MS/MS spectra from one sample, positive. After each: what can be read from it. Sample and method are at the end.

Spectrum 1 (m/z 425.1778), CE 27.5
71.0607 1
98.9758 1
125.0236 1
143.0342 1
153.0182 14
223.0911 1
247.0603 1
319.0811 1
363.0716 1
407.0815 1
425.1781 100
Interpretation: Fragments with one fitting formula: 143.0342 C6H7O4+, 71.0607 C3H7N2+. Ranked ion formulas (unconfirmed): C17H25N6O7+ 0.19.

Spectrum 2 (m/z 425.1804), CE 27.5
67.0551 15 C5H7+
79.0549 15 C6H7+
81.0706 17 C6H9+
91.0548 22 C7H7+
93.0704 10 C7H9+
95.0133 24 C5H3O2+
95.0863 9 C7H11+
105.0703 14 C8H9+
129.0702 11 C10H9+
221.0448 9 C11H9O5+
287.1279 10 C17H19O4+
315.1224 17 C18H19O5+
333.1330 66 C18H21O6+
425.1805 100 C21H29O9+ (precursor)
Interpretation: Likely formula C21H28O9 ([M+H]+, ion C21H29O9+).

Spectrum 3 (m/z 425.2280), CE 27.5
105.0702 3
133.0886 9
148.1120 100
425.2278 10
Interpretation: Fragments with one fitting formula: 148.1120 C10H14N+. Ranked ion formulas (unconfirmed): C21H33N2O7+ 0.69.

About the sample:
Organism listed for the study: Cheniella glauca
Acquired on: Q Exactive
Data set: Reference metabolome of Cheniella glauca, several tissues, redundant spectra removed
